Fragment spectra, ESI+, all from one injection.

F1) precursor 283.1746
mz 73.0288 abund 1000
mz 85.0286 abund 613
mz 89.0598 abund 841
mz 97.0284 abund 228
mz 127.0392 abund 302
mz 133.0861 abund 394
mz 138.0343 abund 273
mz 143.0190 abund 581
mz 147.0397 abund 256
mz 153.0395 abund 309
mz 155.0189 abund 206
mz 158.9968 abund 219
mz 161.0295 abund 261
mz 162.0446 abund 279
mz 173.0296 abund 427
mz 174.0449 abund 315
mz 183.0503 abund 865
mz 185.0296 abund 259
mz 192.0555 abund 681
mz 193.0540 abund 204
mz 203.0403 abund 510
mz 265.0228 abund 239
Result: Ion formula probably C12H27O7+. Possibly formed in the source. Much of the strong signal is not assigned to this ion. Retention time: 0.2 min.

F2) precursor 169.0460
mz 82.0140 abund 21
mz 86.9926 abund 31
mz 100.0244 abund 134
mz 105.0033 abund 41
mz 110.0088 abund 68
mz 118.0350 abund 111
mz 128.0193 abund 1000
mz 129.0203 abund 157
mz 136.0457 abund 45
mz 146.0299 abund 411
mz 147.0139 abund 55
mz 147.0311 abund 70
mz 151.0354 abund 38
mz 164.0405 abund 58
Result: Probably not a sample metabolite as such: magnesium adduct ion, MgC5H9N2O3+. This scan alone may not settle the call. Retention time: 0.2 min.

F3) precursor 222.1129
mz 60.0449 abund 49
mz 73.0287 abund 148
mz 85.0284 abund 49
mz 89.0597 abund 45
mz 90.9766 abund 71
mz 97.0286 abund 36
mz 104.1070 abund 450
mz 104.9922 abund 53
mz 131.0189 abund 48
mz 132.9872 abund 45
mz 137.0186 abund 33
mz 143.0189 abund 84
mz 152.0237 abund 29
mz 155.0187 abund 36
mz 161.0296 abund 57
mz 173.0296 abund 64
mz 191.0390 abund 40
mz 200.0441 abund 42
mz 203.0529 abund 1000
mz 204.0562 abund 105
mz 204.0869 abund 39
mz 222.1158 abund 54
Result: Ion formula probably C12H16NO3+. This scan alone may not settle the call. Much of the strong signal is not assigned to this ion. Retention time: 0.3 min.

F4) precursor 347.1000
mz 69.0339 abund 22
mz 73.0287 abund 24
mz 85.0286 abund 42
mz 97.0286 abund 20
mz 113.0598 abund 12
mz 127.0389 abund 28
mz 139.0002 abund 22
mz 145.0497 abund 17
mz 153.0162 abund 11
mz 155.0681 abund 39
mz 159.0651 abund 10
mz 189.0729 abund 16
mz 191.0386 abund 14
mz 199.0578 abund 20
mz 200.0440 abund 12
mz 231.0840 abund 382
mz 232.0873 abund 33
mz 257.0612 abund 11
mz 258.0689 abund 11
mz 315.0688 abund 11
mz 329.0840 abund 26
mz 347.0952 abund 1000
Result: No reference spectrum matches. Formula: undetermined. Fragments with one fitting formula: 85.0286 C4H5O2+, 73.0287 C3H5O2+, 69.0339 C4H5O+. Retention time: 0.3 min.

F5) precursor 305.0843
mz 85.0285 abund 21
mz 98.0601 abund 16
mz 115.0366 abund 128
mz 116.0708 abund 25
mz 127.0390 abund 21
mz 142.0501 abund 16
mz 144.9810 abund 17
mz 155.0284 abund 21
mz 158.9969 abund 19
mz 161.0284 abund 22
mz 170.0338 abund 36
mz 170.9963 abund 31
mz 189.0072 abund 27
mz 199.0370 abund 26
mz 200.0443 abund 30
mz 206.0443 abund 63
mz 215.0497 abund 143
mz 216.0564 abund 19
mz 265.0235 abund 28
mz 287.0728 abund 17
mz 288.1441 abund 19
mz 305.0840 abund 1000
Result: Ion formula probably C10H18NaO9+. This scan alone may not settle the call. Retention time: 0.3 min.

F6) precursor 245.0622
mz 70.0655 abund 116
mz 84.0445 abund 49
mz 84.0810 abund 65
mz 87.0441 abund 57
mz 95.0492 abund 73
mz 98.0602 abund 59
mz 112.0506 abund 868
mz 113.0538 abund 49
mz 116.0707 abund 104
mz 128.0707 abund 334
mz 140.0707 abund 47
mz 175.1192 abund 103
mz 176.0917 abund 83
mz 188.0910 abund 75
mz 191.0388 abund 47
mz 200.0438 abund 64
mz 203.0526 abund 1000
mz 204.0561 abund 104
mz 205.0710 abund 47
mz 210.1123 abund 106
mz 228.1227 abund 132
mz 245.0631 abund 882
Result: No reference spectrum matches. Formula: undetermined. Mass differences fit C2H2O to 203.0526. Fragments with one fitting formula: 87.0441 C4H7O2+. Retention time: 0.3 min.

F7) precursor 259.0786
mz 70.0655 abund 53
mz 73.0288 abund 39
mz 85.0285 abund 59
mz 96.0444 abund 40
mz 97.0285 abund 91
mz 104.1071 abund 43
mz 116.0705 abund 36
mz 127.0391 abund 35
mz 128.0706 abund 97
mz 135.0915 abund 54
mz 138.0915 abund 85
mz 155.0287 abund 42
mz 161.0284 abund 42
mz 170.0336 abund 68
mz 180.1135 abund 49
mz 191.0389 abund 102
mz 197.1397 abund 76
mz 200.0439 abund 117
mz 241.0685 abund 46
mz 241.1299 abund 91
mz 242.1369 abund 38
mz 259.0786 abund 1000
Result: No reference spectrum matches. Formula: undetermined. Mass differences fit H2O to 241.0685. Fragments with one fitting formula: 135.0915 C8H11N2+, 116.0705 C5H10NO2+, 85.0285 C4H5O2+, 73.0288 C3H5O2+, 70.0655 C4H8N+. Commonly read as 70.0655 (proline immonium), though other structures fit. Retention time: 0.3 min.

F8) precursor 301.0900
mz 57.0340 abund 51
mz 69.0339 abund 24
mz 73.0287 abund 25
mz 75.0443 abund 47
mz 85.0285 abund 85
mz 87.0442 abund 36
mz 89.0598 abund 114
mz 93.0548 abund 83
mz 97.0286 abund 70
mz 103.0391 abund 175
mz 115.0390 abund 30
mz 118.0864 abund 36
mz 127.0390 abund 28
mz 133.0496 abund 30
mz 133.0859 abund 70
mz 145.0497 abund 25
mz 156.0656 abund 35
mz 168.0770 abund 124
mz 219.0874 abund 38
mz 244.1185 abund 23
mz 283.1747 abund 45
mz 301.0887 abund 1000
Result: Ion formula C11H18NaO8+; adduct and structure open. This scan alone may not settle the call. Retention time: 0.3 min.
Peak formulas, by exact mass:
- 57.0340: C3H5O+
- 69.0339: C4H5O+
- 73.0287: C3H5O2+
- 75.0443: C3H7O2+
- 85.0285: C4H5O2+
- 87.0442: C4H7O2+
- 89.0598: C4H9O2+
- 93.0548: C3H9O3+
- 97.0286: C5H5O2+
- 103.0391: C4H7O3+
- 115.0390: C5H7O3+
- 127.0390: C6H7O3+
- 133.0496: C5H9O4+
- 133.0859: C6H13O3+
- 145.0497: C6H9O4+
- 219.0874: C9H15O6+
- 301.0887: precursor

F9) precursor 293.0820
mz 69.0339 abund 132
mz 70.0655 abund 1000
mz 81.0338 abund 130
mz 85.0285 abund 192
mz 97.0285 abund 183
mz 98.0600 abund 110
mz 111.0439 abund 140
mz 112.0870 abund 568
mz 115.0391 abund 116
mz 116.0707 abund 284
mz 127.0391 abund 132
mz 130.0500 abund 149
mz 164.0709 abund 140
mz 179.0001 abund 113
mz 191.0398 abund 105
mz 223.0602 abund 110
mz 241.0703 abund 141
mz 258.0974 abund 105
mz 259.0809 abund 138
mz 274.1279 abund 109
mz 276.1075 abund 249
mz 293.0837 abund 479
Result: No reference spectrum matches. Formula: undetermined. Fragments with one fitting formula: 130.0500 C5H8NO3+, 116.0707 C5H10NO2+, 115.0391 C5H7O3+, 85.0285 C4H5O2+, 70.0655 C4H8N+, 69.0339 C4H5O+. Commonly read as 70.0655 (proline immonium), though other structures fit. Retention time: 0.3 min.

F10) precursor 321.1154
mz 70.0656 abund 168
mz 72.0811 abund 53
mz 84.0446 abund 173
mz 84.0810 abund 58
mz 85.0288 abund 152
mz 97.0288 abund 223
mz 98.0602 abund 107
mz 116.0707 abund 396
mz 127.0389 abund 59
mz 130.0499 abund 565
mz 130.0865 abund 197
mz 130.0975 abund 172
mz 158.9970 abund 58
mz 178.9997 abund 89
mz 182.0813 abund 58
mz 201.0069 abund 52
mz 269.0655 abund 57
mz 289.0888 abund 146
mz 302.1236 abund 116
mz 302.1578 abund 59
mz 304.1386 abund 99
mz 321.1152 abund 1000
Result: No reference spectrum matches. Formula: undetermined. Mass differences fit CH4O to 289.0888. Fragments with one fitting formula: 130.0499 C5H8NO3+, 116.0707 C5H10NO2+, 97.0288 C5H5O2+, 85.0288 C4H5O2+, 84.0810 C5H10N+, 84.0446 C4H6NO+, 72.0811 C4H10N+, 70.0656 C4H8N+. Commonly read as 84.0446 (glutamate or glutamine fragment), 70.0656 (proline immonium), though other structures fit. Retention time: 0.3 min.

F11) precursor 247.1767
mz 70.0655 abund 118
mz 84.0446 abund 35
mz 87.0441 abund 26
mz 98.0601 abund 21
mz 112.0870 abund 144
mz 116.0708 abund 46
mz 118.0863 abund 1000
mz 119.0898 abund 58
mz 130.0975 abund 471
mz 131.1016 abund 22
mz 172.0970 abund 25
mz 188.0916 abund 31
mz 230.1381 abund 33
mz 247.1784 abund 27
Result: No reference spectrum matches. Ranked ion formulas (unconfirmed): C10H23N4O3+ 0.16. Fragments with one fitting formula: 118.0863 C5H12NO2+, 70.0655 C4H8N+. Retention time: 0.4 min.

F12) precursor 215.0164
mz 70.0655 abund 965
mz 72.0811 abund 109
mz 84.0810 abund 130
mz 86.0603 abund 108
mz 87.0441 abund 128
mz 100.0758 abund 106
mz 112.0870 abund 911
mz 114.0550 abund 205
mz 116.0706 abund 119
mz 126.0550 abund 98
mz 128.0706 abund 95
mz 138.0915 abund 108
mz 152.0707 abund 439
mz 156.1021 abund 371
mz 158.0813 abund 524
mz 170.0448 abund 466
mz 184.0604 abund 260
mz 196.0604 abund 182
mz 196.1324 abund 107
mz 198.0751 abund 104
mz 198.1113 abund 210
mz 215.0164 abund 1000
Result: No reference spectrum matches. Formula: undetermined. Fragments with one fitting formula: 87.0441 C4H7O2+. Retention time: 0.4 min.

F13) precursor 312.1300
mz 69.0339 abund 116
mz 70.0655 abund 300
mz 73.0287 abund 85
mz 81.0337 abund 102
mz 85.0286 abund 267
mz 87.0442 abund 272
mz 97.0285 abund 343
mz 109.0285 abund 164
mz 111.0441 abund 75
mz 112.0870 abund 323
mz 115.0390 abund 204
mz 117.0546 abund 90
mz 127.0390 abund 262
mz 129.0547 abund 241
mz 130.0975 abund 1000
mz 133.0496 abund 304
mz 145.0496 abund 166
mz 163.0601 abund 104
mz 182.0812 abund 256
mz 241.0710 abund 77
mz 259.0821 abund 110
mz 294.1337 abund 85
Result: Ion formula probably C11H22NO9+. This scan alone may not settle the call. Retention time: 0.4 min.
Peak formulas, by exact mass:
- 69.0339: C4H5O+
- 70.0655: C4H8N+
- 73.0287: C3H5O2+
- 81.0337: C5H5O+
- 85.0286: C4H5O2+
- 87.0442: C4H7O2+
- 97.0285: C5H5O2+
- 109.0285: C6H5O2+
- 111.0441: C6H7O2+
- 115.0390: C5H7O3+
- 117.0546: C5H9O3+
- 127.0390: C6H7O3+
- 129.0547: C6H9O3+
- 133.0496: C5H9O4+
- 145.0496: C6H9O4+
- 163.0601: C6H11O5+
- 182.0812: C9H12NO3+
- 241.0710: C11H13O6+
- 259.0821: C11H15O7+

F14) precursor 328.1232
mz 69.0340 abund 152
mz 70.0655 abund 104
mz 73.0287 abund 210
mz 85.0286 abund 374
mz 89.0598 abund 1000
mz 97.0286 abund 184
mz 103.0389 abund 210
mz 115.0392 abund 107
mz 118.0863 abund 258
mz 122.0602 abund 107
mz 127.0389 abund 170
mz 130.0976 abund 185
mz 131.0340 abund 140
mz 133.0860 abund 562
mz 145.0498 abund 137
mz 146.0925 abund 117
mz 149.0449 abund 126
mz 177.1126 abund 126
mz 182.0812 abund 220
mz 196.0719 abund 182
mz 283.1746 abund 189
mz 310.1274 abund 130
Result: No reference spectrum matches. Ranked ion formulas (unconfirmed): C11H22NO10+ 0.62. If C11H22NO10+: fragments: 182.0812 C9H12NO3+, 177.1126 C8H17O4+, 149.0449 C5H9O5+, 145.0498 C6H9O4+, 133.0860 C6H13O3+, 131.0340 C5H7O4+, 127.0389 C6H7O3+, 115.0392 C5H7O3+, 103.0389 C4H7O3+, 97.0286 C5H5O2+, 89.0598 C4H9O2+, 85.0286 C4H5O2+, 73.0287 C3H5O2+, 69.0340 C4H5O+. Retention time: 0.4 min.

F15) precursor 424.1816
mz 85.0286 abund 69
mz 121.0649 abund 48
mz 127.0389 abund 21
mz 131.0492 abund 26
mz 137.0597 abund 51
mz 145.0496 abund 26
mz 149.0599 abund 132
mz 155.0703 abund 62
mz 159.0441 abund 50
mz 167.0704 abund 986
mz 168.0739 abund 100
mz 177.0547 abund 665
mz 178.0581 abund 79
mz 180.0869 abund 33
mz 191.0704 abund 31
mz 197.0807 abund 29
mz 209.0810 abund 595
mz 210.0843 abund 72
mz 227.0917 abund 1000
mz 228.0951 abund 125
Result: Tentatively COc1cc(C(O)C(CO)OC2OC(CO)C(O)C(O)C2O)cc(OC)c1O or a related isomer (C17H26O11, [M+NH4]+). Retention time: 0.4 min.
Peak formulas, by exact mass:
- 85.0286: C4H5O2+
- 121.0649: C8H9O+
- 137.0597: C8H9O2+
- 149.0599: C9H9O2+
- 155.0703: C8H11O3+
- 159.0441: C10H7O2+
- 167.0704: C9H11O3+
- 177.0547: C10H9O3+
- 209.0810: C11H13O4+
- 227.0917: C11H15O5+
Structure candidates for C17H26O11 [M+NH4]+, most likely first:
- 0.15 COc1cc(C(O)C(O)CO)cc(OC)c1OC1OC(CO)C(O)C(O)C1O
- 0.13 COc1cc(C(O)C(CO)OC2OC(CO)C(O)C(O)C2O)cc(OC)c1O
- 0.12 COc1cc(C(OC2OC(CO)C(O)C(O)C2O)C(O)CO)cc(OC)c1O
- 0.03 COc1cc(C(O)C(O)COC2OC(CO)C(O)C(O)C2O)cc(OC)c1O
- 0.57 not listed

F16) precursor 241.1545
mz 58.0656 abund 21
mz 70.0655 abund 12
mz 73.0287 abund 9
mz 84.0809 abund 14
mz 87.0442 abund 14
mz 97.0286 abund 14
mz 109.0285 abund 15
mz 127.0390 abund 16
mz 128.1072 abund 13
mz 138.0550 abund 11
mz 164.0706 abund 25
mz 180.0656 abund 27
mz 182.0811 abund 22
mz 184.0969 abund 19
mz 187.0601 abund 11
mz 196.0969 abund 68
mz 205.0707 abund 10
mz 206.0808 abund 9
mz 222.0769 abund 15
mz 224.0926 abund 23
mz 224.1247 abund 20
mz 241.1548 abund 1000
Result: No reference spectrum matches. Formula: undetermined. Mass differences fit C2H7N to 196.0969, C3H9N to 182.0811. Fragments with one fitting formula: 87.0442 C4H7O2+, 84.0809 C5H10N+, 73.0287 C3H5O2+, 70.0655 C4H8N+, 58.0656 C3H8N+. Commonly read as 84.0809 (lysine or pipecolate immonium), 70.0655 (proline immonium), though other structures fit. Retention time: 0.4 min.

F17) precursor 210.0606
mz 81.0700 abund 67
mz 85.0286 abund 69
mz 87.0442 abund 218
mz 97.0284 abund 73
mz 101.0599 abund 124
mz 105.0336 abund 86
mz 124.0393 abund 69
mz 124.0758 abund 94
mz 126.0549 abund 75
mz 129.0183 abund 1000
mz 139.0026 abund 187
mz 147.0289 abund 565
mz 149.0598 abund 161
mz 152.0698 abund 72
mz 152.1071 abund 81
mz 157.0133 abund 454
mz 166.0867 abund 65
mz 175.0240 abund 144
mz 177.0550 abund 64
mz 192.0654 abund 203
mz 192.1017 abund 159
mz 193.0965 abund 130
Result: Ion C6H12NO7+, likely [M+NH4]+ of C6H8O7; structure open. Retention time: 0.4 min.
Peak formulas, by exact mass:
- 85.0286: C4H5O2+
- 87.0442: C4H7O2+
- 97.0284: C5H5O2+
- 101.0599: C5H9O2+
- 129.0183: C5H5O4+
- 147.0289: C5H7O5+
- 157.0133: C6H5O5+
- 175.0240: C6H7O6+
Structure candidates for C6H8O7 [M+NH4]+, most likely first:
- 0.17 Citric acid, O=C(O)CC(O)(CC(=O)O)C(=O)O
- 0.83 not listed

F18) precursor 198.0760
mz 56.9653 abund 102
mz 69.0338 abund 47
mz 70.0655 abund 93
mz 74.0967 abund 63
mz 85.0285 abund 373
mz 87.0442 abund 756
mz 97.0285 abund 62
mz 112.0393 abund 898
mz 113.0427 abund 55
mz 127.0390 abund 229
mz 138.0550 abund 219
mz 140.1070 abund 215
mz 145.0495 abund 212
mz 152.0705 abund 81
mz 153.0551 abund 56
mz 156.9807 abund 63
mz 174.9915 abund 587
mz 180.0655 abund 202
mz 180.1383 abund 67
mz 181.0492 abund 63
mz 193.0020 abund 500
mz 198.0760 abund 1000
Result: Probably not a sample metabolite as such: calcium adduct ion, CaC3H16N3O4+. Retention time: 0.4 min.

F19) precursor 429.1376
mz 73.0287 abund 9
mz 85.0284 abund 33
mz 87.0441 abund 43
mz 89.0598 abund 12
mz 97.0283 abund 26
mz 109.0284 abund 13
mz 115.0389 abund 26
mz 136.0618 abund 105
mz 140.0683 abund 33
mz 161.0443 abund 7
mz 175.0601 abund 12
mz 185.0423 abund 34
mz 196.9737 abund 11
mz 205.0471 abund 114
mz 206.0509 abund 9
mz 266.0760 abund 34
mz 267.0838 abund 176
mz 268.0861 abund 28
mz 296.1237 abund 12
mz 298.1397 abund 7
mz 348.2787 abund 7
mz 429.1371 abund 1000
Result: Tentatively COc1cc(C(O)C(O)CO)cc(OC)c1OC1OC(CO)C(O)C(O)C1O or a related isomer (C17H26O11, [M+Na]+). Retention time: 0.4 min.
Peak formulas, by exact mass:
- 73.0287: C3H5O2+
- 85.0284: C4H5O2+
- 87.0441: C4H7O2+
- 89.0598: C4H9O2+
- 97.0283: C5H5O2+
- 109.0284: C6H5O2+
- 115.0389: C5H7O3+
- 161.0443: C6H9O5+
- 175.0601: C7H11O5+
- 185.0423: C6H10NaO5+
- 205.0471: C9H10NaO4+
- 266.0760: C11H15NaO6+•
- 267.0838: C11H16NaO6+
- 429.1371: precursor
Structure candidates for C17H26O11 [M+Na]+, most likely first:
- 0.64 COc1cc(C(O)C(O)CO)cc(OC)c1OC1OC(CO)C(O)C(O)C1O
- 0.03 COc1cc(C(O)C(O)COC2OC(CO)C(O)C(O)C2O)cc(OC)c1O
- 0.33 not listed

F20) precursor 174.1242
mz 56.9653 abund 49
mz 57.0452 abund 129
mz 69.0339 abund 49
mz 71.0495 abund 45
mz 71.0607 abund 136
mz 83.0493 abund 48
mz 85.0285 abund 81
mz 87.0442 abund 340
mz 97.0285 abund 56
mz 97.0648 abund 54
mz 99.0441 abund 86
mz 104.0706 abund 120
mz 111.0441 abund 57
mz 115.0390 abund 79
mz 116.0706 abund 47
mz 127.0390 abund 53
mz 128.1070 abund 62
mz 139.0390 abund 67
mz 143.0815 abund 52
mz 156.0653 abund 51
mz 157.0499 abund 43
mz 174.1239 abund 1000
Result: Ion C7H16N3O2+, likely [M+H]+ of C7H15N3O2; structure open. This scan alone may not settle the call. Retention time: 0.4 min.
Peak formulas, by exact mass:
- 57.0452: C2H5N2+
- 69.0339: C4H5O+
- 71.0495: C4H7O+
- 71.0607: C3H7N2+
- 83.0493: C5H7O+
- 85.0285: C4H5O2+
- 87.0442: C4H7O2+
- 97.0648: C6H9O+
- 99.0441: C5H7O2+
- 104.0706: C4H10NO2+
- 116.0706: C5H10NO2+
- 143.0815: C6H11N2O2+
- 174.1239: precursor
Structure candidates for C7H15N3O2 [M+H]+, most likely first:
- 0.20 CN=C(NC)NCCCC(=O)O (in silico)
- 0.80 not listed

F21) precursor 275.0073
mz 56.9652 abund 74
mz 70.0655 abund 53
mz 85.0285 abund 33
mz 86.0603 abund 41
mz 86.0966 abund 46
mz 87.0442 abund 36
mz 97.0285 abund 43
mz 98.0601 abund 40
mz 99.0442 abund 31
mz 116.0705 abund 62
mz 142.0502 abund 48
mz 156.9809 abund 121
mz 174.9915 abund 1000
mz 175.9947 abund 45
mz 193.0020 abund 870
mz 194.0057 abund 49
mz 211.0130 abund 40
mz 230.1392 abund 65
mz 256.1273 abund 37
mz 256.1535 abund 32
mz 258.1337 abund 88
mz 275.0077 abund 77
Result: Reads as metal adduct ion. Retention time: 0.4 min.

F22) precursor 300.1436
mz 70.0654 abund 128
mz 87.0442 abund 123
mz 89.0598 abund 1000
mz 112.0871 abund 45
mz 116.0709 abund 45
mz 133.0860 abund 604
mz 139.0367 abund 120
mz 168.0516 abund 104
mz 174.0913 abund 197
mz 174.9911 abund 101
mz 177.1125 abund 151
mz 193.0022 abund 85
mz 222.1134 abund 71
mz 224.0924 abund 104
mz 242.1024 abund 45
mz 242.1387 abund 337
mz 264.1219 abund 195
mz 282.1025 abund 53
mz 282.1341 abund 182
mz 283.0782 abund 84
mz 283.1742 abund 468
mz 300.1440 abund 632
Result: Ion C14H22NO6+, likely [M+H]+ of C14H21NO6; structure open. This scan alone may not settle the call. Retention time: 0.4 min.
Peak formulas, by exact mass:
- 70.0654: C4H8N+
- 87.0442: C4H7O2+
- 89.0598: C4H9O2+
- 116.0709: C5H10NO2+
- 133.0860: C6H13O3+
- 174.0913: C11H12NO+
- 177.1125: C8H17O4+
- 222.1134: C12H16NO3+
- 224.0924: C11H14NO4+
- 242.1024: C11H16NO5+
- 242.1387: C12H20NO4+
- 264.1219: C14H18NO4+
- 282.1341: C14H20NO5+
- 300.1440: precursor

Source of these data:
MS platform: Q Exactive
Run type: medium control
Method: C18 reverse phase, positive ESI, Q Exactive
Extract: ethanol-water (9:1)
Tags: SEED, untargeted metabolomics, fecal
MassIVE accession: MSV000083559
